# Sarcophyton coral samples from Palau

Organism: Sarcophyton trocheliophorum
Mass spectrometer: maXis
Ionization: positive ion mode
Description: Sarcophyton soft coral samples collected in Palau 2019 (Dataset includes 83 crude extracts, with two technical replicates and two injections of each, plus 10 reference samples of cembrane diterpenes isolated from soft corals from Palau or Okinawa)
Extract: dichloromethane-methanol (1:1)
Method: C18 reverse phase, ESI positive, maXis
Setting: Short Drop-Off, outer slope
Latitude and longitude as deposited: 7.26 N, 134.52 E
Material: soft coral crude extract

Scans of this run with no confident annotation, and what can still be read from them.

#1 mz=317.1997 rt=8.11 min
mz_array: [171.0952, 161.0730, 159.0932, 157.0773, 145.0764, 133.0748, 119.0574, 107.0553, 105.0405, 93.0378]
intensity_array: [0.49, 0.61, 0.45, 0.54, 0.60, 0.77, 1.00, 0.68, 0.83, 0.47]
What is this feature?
Small ions: 145.0764 C9H9N2+.

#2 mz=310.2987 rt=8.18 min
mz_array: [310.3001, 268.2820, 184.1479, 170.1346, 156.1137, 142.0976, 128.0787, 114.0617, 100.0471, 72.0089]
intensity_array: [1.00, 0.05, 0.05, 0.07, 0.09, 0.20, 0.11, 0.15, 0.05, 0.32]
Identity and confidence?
No confident match or formula.

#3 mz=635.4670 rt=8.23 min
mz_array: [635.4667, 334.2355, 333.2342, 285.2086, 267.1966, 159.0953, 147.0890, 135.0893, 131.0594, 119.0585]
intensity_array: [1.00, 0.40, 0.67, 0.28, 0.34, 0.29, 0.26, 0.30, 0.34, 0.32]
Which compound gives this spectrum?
Unassigned.

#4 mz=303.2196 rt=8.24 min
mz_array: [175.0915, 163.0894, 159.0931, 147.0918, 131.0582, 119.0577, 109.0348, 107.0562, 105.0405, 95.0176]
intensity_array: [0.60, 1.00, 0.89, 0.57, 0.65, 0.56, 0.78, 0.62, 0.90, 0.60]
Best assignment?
Small ions: 147.0918 C9H11N2+.

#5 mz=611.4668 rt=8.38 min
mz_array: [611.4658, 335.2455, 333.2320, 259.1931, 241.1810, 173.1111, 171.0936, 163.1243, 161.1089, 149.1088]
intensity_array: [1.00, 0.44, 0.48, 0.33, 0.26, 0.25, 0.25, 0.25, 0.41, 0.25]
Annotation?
Unassigned.

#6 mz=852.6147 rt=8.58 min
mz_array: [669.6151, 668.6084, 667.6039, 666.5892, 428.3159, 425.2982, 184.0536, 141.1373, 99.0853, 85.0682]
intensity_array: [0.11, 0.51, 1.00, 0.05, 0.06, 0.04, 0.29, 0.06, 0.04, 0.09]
label: [null, "C41H83NO3P+", "C45H79O3+", null, "C27H42NO3+", null, null, null, null, null]
What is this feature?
Best ion formula, uncertain: C48H87NO9P+.

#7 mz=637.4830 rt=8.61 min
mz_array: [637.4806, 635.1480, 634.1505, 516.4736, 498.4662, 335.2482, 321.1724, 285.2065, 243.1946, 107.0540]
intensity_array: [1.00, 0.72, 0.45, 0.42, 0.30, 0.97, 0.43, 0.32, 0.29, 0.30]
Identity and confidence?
No annotation.

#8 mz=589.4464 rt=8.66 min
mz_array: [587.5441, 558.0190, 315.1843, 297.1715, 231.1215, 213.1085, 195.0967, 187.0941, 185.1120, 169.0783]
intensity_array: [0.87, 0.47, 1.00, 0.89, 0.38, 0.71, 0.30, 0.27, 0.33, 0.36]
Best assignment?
Not annotated.

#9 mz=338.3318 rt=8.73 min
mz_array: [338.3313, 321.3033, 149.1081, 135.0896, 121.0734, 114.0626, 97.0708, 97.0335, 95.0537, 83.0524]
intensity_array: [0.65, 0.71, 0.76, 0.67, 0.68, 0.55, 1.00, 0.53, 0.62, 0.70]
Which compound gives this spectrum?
Not annotated.

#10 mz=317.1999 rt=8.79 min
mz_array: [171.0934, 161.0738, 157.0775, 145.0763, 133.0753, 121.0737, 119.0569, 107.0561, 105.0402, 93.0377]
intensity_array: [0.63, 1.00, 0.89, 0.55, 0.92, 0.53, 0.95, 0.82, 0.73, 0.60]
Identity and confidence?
Small ions: 145.0763 C9H9N2+.

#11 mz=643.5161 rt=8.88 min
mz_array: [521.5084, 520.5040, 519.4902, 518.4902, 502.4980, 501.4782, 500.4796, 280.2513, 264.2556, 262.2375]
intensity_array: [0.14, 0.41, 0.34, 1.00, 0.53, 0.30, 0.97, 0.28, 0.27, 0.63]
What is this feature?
Candidate ion formulas, none certain: C38H67N4O4+ (67% of fragment height).

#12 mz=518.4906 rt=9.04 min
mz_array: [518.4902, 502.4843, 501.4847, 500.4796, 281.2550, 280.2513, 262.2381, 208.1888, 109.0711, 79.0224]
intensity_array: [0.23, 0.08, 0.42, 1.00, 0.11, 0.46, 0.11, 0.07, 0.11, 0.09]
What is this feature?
Mass differences fit H2O to 500.4796.

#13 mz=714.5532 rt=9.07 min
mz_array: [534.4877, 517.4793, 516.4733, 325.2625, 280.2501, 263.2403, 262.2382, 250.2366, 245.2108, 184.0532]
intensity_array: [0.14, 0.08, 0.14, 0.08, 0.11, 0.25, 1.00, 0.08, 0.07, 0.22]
label: ["C34H64NO3+", null, null, null, null, null, "C14H32NO3+", null, "C14H29O3+", null]
Annotation?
C40H76NO9+; most likely C40H75NO9 as [M+H]+. No structure assigned.

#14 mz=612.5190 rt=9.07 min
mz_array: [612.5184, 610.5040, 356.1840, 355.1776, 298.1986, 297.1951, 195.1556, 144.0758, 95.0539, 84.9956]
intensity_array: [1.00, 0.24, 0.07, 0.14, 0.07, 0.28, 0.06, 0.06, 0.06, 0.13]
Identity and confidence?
No confident match or formula.

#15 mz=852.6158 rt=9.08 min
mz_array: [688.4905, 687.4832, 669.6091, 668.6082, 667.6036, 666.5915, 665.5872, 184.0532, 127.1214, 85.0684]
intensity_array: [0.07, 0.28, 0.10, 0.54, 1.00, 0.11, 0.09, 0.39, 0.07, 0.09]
label: ["C37H71NO8P+", null, null, "C41H83NO3P+", "C45H79O3+", null, "C45H77O3+", null, null, null]
Identity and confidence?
Best ion formula, uncertain: C48H87NO9P+.

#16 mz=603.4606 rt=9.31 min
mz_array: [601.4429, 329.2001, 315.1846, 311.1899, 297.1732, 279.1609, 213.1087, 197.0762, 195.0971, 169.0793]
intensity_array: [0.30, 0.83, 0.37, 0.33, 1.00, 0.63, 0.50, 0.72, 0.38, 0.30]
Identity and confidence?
No annotation.

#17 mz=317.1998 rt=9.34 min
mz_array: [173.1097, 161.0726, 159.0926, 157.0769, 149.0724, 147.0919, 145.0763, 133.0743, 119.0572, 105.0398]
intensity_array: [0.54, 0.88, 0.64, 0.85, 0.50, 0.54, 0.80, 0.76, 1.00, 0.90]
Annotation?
Small ions: 147.0919 C9H11N2+, 145.0763 C9H9N2+.

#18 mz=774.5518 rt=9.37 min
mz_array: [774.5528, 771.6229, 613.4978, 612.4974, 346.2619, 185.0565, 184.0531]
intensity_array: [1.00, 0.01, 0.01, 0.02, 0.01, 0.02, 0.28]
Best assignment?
Best ion formula, uncertain: C43H77NNaO9+. This scan alone may not settle the call.

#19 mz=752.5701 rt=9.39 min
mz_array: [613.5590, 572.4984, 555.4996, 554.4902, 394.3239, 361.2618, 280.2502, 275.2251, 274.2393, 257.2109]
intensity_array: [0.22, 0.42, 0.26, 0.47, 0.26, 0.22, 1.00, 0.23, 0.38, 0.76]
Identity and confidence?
Best ion formula, uncertain: C43H78NO9+. This ion alone may not settle the call.

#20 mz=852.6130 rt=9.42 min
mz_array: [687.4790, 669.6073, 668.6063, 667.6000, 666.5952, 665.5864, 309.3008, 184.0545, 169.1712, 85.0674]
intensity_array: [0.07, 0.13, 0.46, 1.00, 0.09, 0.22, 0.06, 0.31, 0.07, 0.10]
label: [null, null, null, "C45H79O3+", "C41H81NO3P+", null, null, null, null, null]
What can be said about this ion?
Best ion formula, uncertain: C48H87NO9P+.

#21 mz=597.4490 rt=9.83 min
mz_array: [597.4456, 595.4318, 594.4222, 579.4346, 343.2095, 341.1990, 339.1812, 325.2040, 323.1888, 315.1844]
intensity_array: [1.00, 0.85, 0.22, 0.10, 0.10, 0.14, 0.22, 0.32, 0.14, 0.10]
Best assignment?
Candidate ion formulas, none certain: C33H61N2O7+ (68% of fragment height). Top candidate: [M+H]+ of C33H60N2O7. If C33H61N2O7+: main product ions: 579.4346 C33H59N2O6+, 339.1812 C18H27O6+, 315.1844 C22H23N2+.

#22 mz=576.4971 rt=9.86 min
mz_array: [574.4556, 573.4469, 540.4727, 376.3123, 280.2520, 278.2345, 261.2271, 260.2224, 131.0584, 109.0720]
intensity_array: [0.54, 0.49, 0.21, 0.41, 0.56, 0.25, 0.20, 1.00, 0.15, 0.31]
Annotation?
Unassigned.

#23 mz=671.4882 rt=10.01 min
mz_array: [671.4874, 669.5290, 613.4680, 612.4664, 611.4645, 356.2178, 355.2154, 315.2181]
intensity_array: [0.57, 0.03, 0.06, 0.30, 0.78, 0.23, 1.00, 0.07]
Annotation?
Best ion formula, uncertain: C39H68NaO7+.

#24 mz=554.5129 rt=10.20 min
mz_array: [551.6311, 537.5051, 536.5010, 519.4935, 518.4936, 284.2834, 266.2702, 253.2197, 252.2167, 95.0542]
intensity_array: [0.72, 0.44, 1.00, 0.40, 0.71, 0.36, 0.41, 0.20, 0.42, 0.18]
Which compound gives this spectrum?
Mass differences fit H2O to 536.5010.

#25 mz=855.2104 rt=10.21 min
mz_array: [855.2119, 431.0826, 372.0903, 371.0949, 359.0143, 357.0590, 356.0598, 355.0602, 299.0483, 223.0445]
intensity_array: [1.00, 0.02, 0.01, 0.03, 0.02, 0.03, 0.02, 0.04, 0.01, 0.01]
label: ["C42H40NaO18+ precursor", null, null, "C14H20NaO10+", null, "C16H14NaO8+", null, null, null, "C7H11O8+"]
Which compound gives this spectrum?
Composition C42H40NaO18+; not identified further. This scan alone may not settle the call.

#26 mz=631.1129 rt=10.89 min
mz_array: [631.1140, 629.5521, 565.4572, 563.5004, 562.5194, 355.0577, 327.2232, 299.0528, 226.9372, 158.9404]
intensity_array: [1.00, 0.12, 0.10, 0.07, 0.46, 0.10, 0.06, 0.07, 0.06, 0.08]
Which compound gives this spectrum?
Reads as inorganic or metal-containing ion. This scan alone may not settle the call.

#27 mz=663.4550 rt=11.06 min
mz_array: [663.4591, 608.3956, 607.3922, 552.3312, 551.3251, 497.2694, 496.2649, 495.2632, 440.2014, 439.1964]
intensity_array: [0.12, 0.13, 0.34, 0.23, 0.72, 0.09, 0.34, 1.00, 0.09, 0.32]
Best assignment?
Composition C42H64O4P+; not identified further. This scan alone may not settle the call.

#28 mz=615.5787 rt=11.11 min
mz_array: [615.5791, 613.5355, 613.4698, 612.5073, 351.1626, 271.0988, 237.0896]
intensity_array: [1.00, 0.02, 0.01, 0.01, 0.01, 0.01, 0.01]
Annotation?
Reads as inorganic or metal-containing ion. This scan alone may not settle the call.

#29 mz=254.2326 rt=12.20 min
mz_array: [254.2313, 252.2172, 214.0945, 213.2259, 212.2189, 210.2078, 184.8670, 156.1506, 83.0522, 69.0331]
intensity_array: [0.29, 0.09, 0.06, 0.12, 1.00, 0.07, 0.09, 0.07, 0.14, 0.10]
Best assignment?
No confident match or formula.

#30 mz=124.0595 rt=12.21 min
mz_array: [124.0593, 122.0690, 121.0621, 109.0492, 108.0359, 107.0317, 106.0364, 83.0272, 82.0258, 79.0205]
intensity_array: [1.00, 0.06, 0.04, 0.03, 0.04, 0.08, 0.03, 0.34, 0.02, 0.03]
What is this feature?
Best ion formula, uncertain: C2H7N5Na+. The call may need more than this one scan.

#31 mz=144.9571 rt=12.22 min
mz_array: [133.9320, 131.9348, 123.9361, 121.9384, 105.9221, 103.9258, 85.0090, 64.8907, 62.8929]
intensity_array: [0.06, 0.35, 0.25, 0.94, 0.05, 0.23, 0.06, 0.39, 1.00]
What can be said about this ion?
Reads as inorganic or metal-containing ion.
